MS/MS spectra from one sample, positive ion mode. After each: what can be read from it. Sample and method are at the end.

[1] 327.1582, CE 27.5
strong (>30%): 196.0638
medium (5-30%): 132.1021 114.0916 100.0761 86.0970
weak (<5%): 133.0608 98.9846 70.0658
Formula candidates: C12H27N2O6S+, score 0.73. The first would be C12H26N2O6S as [M+H]+. If C12H27N2O6S+: peaks explained: 196.0638 C6H14NO4S+, 132.1021 C6H14NO2+, 114.0916 C6H12NO+, 100.0761 C5H10NO+, 86.0970 C5H12N+, 70.0658 C4H8N+.

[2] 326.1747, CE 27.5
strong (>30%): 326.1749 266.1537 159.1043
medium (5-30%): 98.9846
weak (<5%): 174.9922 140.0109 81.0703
Best ion formula, uncertain: C20H24NO3+. Confidence 0.79.
Peak formulas, by exact mass: 159.1043: C11H13N+•; 266.1537: C18H20NO+; 326.1749: C20H24NO3+ precursor

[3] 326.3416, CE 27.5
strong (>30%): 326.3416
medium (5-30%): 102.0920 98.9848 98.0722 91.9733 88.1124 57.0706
Best ion formula, uncertain: C21H44NO+. Confidence 0.66.
Candidates, with the chance of each: 30% 4-hexadecyl-4-methylmorpholin-4-ium, CCCCCCCCCCCCCCCC[N+]1(C)CCOCC1 as [M]+; 4% CC(C)(C)CC(CC(C)(C)C)(CC(C)(C)C)NC(=O)C(C)(C)C as [M+H]+; 66% not listed
Peak formulas, by exact mass: 57.0706: C4H9+; 88.1124: C5H14N+; 102.0920: C5H12NO+; 326.3416: C21H44NO+ precursor

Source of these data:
Organism listed for the study: Marchantia polymorpha
Acquired on: Q Exactive
Data set: Reference metabolome of Marchantia polymorpha, several tissues, redundant spectra removed
